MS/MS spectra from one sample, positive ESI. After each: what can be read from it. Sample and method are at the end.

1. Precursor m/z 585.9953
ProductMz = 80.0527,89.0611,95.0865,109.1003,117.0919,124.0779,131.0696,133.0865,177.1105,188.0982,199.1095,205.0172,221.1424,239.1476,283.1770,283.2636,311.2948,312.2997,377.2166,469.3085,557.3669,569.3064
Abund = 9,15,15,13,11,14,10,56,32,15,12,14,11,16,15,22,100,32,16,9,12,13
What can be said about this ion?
Small ions: 117.0919 C6H13O2+, 95.0865 C7H11+. Eluted at 420 s.

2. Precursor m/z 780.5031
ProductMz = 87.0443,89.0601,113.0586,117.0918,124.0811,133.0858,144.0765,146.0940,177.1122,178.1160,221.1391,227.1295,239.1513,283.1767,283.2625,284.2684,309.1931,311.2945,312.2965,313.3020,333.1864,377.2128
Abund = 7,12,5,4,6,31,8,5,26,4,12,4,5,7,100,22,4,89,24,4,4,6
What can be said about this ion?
Small ions: 144.0765 C5H10N3O2+, 89.0601 C4H9O2+, 87.0443 C4H7O2+. Eluted at 417 s.

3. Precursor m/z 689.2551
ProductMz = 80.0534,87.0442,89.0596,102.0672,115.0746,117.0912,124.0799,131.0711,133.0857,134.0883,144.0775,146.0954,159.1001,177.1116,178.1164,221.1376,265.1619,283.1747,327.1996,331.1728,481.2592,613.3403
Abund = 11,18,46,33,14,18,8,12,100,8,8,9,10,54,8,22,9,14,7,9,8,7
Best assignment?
Small ions: 131.0711 C6H11O3+, 89.0596 C4H9O2+, 87.0442 C4H7O2+. Eluted at 270 s.

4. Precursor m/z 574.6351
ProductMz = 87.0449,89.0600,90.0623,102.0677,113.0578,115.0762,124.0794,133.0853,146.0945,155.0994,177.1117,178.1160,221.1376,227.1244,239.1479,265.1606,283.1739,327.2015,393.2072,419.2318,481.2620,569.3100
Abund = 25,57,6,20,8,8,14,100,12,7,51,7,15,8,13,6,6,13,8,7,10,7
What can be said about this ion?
Small ions: 115.0762 C6H11O2+, 89.0600 C4H9O2+, 87.0449 C4H7O2+. Eluted at 269 s.

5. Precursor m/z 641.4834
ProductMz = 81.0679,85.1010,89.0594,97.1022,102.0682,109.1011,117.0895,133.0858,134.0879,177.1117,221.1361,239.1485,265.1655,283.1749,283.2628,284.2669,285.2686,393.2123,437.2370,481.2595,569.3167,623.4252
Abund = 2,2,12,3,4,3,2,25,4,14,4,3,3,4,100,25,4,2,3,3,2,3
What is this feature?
Best ion formula, uncertain: C33H69O11+. Eluted at 400 s.
Ranked candidates for C33H68O11 [M+H]+: C13-Alcohol-10-ethoxylate, CCCCCCCCCCCCCOCCOCCOCCOCCOCCOCCOCCOCCOCCOCCO 0.22; none of these 0.78
Peak formulas, by exact mass: 89.0594 = C4H9O2+

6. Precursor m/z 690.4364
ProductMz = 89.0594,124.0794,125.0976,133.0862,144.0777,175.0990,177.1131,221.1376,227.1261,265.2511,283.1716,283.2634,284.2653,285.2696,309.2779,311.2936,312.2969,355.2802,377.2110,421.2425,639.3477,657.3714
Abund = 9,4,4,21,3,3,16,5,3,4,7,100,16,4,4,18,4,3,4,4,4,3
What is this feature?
Small ions: 89.0594 C4H9O2+. Eluted at 413 s.

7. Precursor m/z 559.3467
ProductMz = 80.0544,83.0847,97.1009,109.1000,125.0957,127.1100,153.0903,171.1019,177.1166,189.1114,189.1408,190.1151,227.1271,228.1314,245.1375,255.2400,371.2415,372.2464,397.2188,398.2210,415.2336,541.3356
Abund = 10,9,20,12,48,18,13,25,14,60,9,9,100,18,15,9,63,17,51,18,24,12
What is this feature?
Best ion formula, uncertain: C29H51O10+. Eluted at 380 s.
Peak formulas, by exact mass: 83.0847 = C6H11+; 97.1009 = C7H13+; 125.0957 = C8H13O+; 153.0903 = C9H13O2+; 171.1019 = C9H15O3+; 189.1114 = C9H17O4+; 227.1271 = C12H19O4+; 245.1375 = C12H21O5+; 371.2415 = C20H35O6+; 415.2336 = C21H35O8+; 541.3356 = C29H49O9+ (H2O lost)

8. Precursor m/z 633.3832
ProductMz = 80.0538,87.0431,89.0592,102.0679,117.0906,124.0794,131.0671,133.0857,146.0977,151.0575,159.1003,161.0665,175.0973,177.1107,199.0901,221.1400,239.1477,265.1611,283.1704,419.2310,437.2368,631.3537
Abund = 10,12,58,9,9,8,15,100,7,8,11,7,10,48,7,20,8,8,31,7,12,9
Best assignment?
Best ion formula, uncertain: C32H57O12+. Eluted at 268 s.
Peak formulas, by exact mass: 87.0431 = C4H7O2+; 89.0592 = C4H9O2+; 117.0906 = C6H13O2+; 175.0973 = C8H15O4+; 239.1477 = C10H23O6+; 283.1704 = C19H23O2+; 437.2368 = C20H37O10+

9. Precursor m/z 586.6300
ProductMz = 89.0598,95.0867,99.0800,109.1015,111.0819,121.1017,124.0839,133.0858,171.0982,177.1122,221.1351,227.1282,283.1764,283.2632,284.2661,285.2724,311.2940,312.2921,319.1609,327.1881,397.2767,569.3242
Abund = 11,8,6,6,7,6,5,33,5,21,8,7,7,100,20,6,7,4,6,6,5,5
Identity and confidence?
Small ions: 121.1017 C9H13+, 109.1015 C8H13+, 89.0598 C4H9O2+. Eluted at 415 s.

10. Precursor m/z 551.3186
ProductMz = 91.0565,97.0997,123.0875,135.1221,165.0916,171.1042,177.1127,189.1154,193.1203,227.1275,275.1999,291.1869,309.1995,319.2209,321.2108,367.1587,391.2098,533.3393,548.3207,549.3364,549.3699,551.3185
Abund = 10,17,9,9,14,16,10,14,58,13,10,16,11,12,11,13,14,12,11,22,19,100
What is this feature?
No annotation. Eluted at 372 s.

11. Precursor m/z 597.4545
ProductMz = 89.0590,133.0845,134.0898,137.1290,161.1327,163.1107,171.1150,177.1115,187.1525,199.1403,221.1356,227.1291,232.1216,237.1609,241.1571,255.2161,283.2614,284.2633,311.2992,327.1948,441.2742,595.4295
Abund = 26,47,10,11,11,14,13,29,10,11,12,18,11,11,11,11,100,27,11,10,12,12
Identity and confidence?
Best ion formula, uncertain: C31H65O10+. This ion alone may not settle the call. Eluted at 401 s.

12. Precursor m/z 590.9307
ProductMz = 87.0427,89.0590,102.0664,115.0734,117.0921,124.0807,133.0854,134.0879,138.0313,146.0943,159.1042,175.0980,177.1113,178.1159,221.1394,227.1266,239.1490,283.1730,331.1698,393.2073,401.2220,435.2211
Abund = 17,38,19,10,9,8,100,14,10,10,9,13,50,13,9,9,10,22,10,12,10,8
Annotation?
Small ions: 89.0590 C4H9O2+. Eluted at 271 s.

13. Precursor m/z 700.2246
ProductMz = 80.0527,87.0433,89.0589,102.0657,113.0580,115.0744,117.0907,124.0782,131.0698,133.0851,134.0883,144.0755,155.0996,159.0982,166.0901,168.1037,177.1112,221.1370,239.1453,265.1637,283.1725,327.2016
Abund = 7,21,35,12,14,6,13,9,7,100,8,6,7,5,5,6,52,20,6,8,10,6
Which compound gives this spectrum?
Small ions: 102.0657 C3H8N3O+, 89.0589 C4H9O2+, 87.0433 C4H7O2+. Eluted at 264 s.

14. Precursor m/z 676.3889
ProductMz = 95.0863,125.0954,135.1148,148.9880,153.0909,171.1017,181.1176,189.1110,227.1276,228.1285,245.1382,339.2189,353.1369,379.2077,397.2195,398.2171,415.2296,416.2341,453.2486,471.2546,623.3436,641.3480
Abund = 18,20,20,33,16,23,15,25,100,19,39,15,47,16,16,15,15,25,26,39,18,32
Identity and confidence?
Small ions: 95.0863 C7H11+. Eluted at 313 s.

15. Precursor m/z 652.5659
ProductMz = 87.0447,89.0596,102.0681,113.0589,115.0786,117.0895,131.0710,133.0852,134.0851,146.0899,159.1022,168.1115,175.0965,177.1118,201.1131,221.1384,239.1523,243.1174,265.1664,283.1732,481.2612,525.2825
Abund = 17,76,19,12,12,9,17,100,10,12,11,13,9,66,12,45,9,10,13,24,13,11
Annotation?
Small ions: 159.1022 C8H15O3+, 131.0710 C6H11O3+, 89.0596 C4H9O2+, 87.0447 C4H7O2+. Eluted at 270 s.

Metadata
Sample origin: Homo sapiens
MS platform: maXis
Preparation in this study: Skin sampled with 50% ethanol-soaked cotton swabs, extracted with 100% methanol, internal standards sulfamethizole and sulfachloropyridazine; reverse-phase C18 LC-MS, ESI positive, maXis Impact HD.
Time: lab visit
Treatment: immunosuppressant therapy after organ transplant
Clinical group: transplant recipients, chronic illness
Extract: methanol 100%
Method: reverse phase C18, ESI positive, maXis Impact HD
Side: Left
Material: face skin swab
Dataset: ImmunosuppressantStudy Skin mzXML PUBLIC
